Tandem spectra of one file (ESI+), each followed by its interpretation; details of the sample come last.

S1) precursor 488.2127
- ++++ [over 60%]: 273.112 301.106 315.122 333.132 343.117 [C19H19O6+] 361.128 [C19H21O7+] 375.143 [C20H23O7+] 379.137 [C19H23O8+] 393.154 [C20H25O8+] 421.144 435.154 439.160 [C21H27O10+] 453.173
- +++ [25 to 60%]: 175.075 [C11H11O2+] 213.093 217.086 [C13H13O3+] 231.102 [C14H15O3+] 241.087 245.117 [C15H17O3+] 255.101 [C16H15O3+] 259.095 [C15H15O4+] 283.095 287.091 287.127 291.122 [C16H19O5+] 319.117 329.102 347.111 347.150 [C19H23O6+] 365.163 389.123 [C20H21O8+] 403.137 [C21H23O8+] 403.183 [C18H29NO9+•] 407.175 447.346 471.188 [C22H31O11+]
ID: Ion formula probably C22H34NO11+. It comes off at 6.6 min.

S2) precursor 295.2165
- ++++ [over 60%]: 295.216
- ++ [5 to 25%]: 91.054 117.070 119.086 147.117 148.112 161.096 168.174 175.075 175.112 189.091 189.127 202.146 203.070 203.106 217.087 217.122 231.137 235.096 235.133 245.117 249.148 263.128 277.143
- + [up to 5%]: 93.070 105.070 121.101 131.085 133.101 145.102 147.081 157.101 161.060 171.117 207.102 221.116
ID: Ion formula C20H27N2+; adduct and structure open. A better scan would help confirm this. It comes off at 6.7 min.

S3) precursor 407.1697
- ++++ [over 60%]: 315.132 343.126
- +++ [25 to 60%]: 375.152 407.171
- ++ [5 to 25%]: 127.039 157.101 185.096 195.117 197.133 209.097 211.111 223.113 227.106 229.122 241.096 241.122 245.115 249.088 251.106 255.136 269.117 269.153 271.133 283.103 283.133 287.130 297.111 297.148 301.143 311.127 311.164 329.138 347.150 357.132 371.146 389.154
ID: Likely formula C21H26O8 ([M+H]+, ion C21H27O8+). It comes off at 6.5 min.

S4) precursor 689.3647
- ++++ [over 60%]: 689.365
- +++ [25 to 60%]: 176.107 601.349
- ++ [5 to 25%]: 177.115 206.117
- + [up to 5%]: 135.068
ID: Formula candidates: C36H53N2O11+ (score 0.20, explains 85%). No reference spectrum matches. It comes off at 6.4 min.

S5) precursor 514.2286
- ++++ [over 60%]: 164.070 [C9H10NO2+] 196.097 [C10H14NO3+] 447.168 479.194
- +++ [25 to 60%]: 119.085 [C9H11+] 123.080 [C8H11O+] 135.080 [C9H11O+] 153.055 [C8H9O3+] 167.071 [C9H11O3+] 241.122 [C16H17O2+] 255.101 [C16H15O3+] 271.133 [C17H19O3+] 281.117 [C18H17O3+] 285.112 295.132 297.113 299.128 313.143 323.127 327.122 341.138 345.134 355.117 355.155 [C21H23O5+] 359.149 369.132 [C21H21O6+] 373.165 [C21H25O6+] 387.144 [C21H23O7+] 401.161 [C22H25O7+] 405.154 [C21H25O8+] 419.174 429.153 [C23H25O8+] 433.191 447.346 461.178 465.182
ID: Ion formula C24H36NO11+; adduct and structure open. A better scan would help confirm this. It comes off at 6.4 min.

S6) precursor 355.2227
- ++++ [over 60%]: 196.133 [C11H18NO2+] 323.196 [C17H27N2O4+]
- +++ [25 to 60%]: 114.055 [C5H8NO2+]
- ++ [5 to 25%]: 86.060 [C4H8NO+] 111.044 [C6H7O2+] 126.055 [C6H8NO2+] 147.080 [C10H11O+] 157.101 [C12H13+] 161.096 [C11H13O+] 171.117 [C13H15+] 173.096 [C12H13O+] 175.076 [C11H11O2+] 189.091 [C12H13O2+] 199.112 203.070 203.107 213.160 [C11H21N2O2+] 217.087 217.122 231.101 231.138 [C15H19O2+] 235.095 245.081 245.118 [C15H17O3+] 249.112 259.096 259.132 [C16H19O3+] 263.089 277.107 277.143 [C16H21O4+] 291.123 295.117 295.201 [C16H27N2O3+] 305.138 338.166 355.225 [C18H31N2O5+ precursor]
ID: Ion formula probably C18H31N2O5+. This spectrum alone may not be enough to confirm it. It comes off at 6.4 min.

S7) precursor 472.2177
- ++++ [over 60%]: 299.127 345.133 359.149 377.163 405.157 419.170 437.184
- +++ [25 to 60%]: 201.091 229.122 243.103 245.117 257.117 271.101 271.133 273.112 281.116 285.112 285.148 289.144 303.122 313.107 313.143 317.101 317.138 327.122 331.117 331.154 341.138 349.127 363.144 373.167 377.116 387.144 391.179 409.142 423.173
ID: Ion formula C22H34NO10+; adduct and structure open. It comes off at 6.3 min.

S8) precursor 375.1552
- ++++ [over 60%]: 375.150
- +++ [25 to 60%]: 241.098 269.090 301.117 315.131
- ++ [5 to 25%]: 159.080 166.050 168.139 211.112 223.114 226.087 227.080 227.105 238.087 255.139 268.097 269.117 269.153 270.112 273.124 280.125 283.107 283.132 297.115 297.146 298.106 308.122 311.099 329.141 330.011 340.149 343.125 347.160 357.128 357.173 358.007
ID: Precursor loses CO to 347.160. Small ions: 168.139 C10H18NO+. Formula: undetermined. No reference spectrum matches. It comes off at 6.3 min.

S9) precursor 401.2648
- ++++ [over 60%]: 114.091 [C6H12NO+] 224.128 [C12H18NO3+] 256.154 [C13H22NO4+]
- +++ [25 to 60%]: 96.081 [C6H10N+] 129.091 [C7H13O2+] 206.118 [C12H16NO2+] 401.264 [C20H37N2O6+ precursor]
- ++ [5 to 25%]: 146.117 [C7H16NO2+] 178.122 [C11H16NO+] 180.138 [C11H18NO+] 228.159 [C12H22NO3+]
- + [up to 5%]: 97.065 [C6H9O+]
ID: [M+H]+ of C20H36N2O6; best candidate, uncertain: COC(=O)CCCCCNC(=O)CCCCC(=O)NCCCCCC(=O)OC. It comes off at 6.5 min.
Chance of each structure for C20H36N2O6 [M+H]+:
  COC(=O)CCCCCNC(=O)CCCCC(=O)NCCCCCC(=O)OC (63%)
  other (37%)

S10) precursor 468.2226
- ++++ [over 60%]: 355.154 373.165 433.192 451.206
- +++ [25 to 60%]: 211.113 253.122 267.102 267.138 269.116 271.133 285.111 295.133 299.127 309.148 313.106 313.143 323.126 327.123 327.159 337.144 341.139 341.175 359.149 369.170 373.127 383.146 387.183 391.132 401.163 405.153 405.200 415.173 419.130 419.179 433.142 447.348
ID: Ion formula C23H34NO9+; adduct and structure open. It comes off at 6.5 min.

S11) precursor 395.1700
- ++++ [over 60%]: 101.060 [C5H9O2+] 118.086 250.084 [C13H14O5+•]
- +++ [25 to 60%]: 182.021 [C8H6O5+•] 211.112 [C15H15O+] 215.107 [C14H15O2+] 229.122 [C15H17O2+] 239.108 243.102 [C15H15O3+] 243.138 [C16H19O2+] 257.117 [C16H17O3+] 271.133 [C17H19O3+] 285.112 [C17H17O4+] 285.149 [C18H21O3+] 289.143 [C17H21O4+] 299.127 [C18H19O4+] 303.123 [C17H19O5+] 317.139 [C18H21O5+] 331.154 [C19H23O5+] 345.134 [C19H21O6+] 363.144 [C19H23O7+] 377.159 [C20H25O7+] 395.171 [C20H27O8+ precursor]
- ++ [5 to 25%]: 171.117 [C13H15+] 173.096 [C12H13O+] 177.091 [C11H13O2+] 187.112 [C13H15O+] 199.112 [C14H15O+] 201.091 [C13H13O2+] 253.123 [C17H17O2+] 275.128 [C16H19O4+] 313.143 [C19H21O4+] 327.122 [C19H19O5+] 335.149 [C18H23O6+] 349.165 [C19H25O6+] 359.149 [C20H23O6+]
ID: Likely formula C20H26O8 ([M+H]+, ion C20H27O8+). A better scan would help confirm this. It comes off at 6.1 min.

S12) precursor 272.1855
- ++++ [over 60%]: 98.096 [C6H12N+]
- ++ [5 to 25%]: 81.070 [C6H9+] 111.044 [C6H7O2+] 130.122 [C7H16NO+] 208.133 [C12H18NO2+] 212.165 [C12H22NO2+] 222.149 [C13H20NO2+] 240.159 [C13H22NO3+] 255.123
- + [up to 5%]: 129.054 [C6H9O3+]
ID: Likely formula C14H25NO4 ([M+H]+, ion C14H26NO4+). It comes off at 6.3 min.

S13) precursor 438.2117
- ++++ [over 60%]: 343.154 [C20H23O5+] 403.178 421.193
- +++ [25 to 60%]: 241.123 [C16H17O2+] 283.132 297.148 [C19H21O3+] 315.122 315.159 [C19H23O4+] 325.143 [C20H21O4+] 329.138 [C19H21O5+] 329.175 [C20H25O4+] 343.117 [C19H19O6+] 357.170 [C21H25O5+] 371.149 [C21H23O6+] 375.183 385.164 [C22H25O6+] 389.164 403.135 421.145
- ++ [5 to 25%]: 109.065 [C7H9O+] 183.117 [C14H15+] 185.097 [C13H13O+] 227.106 [C15H15O2+] 255.140 267.138 269.152 279.137 [C19H19O2+] 297.111 301.143 [C18H21O4+] 311.127 [C19H19O4+] 311.163 [C20H23O3+] 339.159 [C21H23O4+] 361.128 [C19H21O7+] 375.136 389.114 406.142
ID: Likely formula C22H28O8 ([M+NH4]+, ion C22H32NO8+). Likely class: Prenol lipids. It comes off at 6.5 min.

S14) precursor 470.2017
- ++++ [over 60%]: 315.122 329.138 [C19H21O5+] 357.133 [C20H21O6+] 375.143 [C20H23O7+] 403.133 421.145 435.157
- +++ [25 to 60%]: 227.107 [C15H15O2+] 229.122 [C15H17O2+] 255.102 [C16H15O3+] 257.118 [C16H17O3+] 269.117 283.132 287.128 [C17H19O4+] 297.112 297.148 [C19H21O3+] 301.143 [C18H21O4+] 311.127 [C19H19O4+] 315.159 [C19H23O4+] 325.143 [C20H21O4+] 329.175 [C20H25O4+] 343.117 [C19H19O6+] 343.154 [C20H23O5+] 347.149 [C19H23O6+] 357.168 [C21H25O5+] 361.127 [C19H21O7+] 371.188 385.122 385.170 389.157 393.152 407.171 [C21H27O8+] 417.143 417.192 435.208 453.174 [C22H29O10+]
ID: Likely formula C22H28O10 ([M+NH4]+, ion C22H32NO10+). It comes off at 6.5 min.

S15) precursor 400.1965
- ++++ [over 60%]: 294.112
- +++ [25 to 60%]: 287.127 [C17H19O4+] 305.138 [C17H21O5+] 319.154 [C18H23O5+] 333.133 [C18H21O6+] 337.164 [C18H25O6+] 347.148 [C19H23O6+] 351.144 [C18H23O7+] 365.159 [C19H25O7+] 383.170 [C19H27O8+]
- ++ [5 to 25%]: 203.107 [C13H15O2+] 217.086 [C13H13O3+] 217.122 [C14H17O2+] 219.080 [C16H11O+] 221.096 [C16H13O+] 227.107 231.102 241.122 [C16H17O2+] 245.117 255.101 [C16H15O3+] 259.132 [C16H19O3+] 269.117 [C17H17O3+] 273.112 [C16H17O4+] 273.148 [C17H21O3+] 277.143 [C16H21O4+] 291.122 [C16H19O5+] 291.158 [C17H23O4+] 301.143 [C18H21O4+] 305.101 [C16H17O6+] 315.122 [C18H19O5+] 319.117 [C17H19O6+] 323.111 [C16H19O7+] 323.148 [C17H23O6+] 337.127 [C17H21O7+] 365.121 383.131
ID: Likely formula C19H26O8 ([M+NH4]+, ion C19H30NO8+). It comes off at 6.3 min.

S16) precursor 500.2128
- ++++ [over 60%]: 299.127 327.122 341.137 [C20H21O5+] 345.133 359.149 [C20H23O6+] 373.128 [C20H21O7+] 387.138 405.154 [C21H25O8+] 419.168 [C22H27O8+] 433.141 451.159 [C22H27O10+] 465.172
- +++ [25 to 60%]: 109.065 [C7H9O+] 135.080 [C9H11O+] 147.080 [C10H11O+] 153.054 [C8H9O3+] 173.096 [C12H13O+] 189.091 [C12H13O2+] 215.107 [C14H15O2+] 231.101 [C14H15O3+] 241.123 [C16H17O2+] 255.139 269.118 [C17H17O3+] 281.117 285.115 285.145 313.106 313.143 355.117 [C20H19O6+] 355.152 369.130 373.167 391.136 415.130 447.153 447.346
ID: Likely formula C23H30O11 ([M+NH4]+, ion C23H34NO11+). A better scan would help confirm this. It comes off at 6.4 min.
Chance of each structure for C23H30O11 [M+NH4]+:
  COC(=O)C12OCC34C(CC5C(C)CC(=O)C(O)C5(C)C3C(O)C1O)OC(=O)C(OC(C)=O)C24 (10%)
  C=C(C)C1CC2OC(=O)C(OC(C)=O)C3C4(C(=O)OC)OCC23C(C(O)C4O)C1(C)CC(=O)O (3%)
  other (87%)

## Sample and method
Source given for the study: environmental samples
Mass spectrometer: Q Exactive
Study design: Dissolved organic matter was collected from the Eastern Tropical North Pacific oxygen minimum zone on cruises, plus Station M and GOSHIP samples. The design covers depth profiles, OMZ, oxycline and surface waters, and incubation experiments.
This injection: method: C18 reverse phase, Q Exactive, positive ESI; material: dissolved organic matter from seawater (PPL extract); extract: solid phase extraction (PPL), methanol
Study: Lab ETNP 2017 and 2018
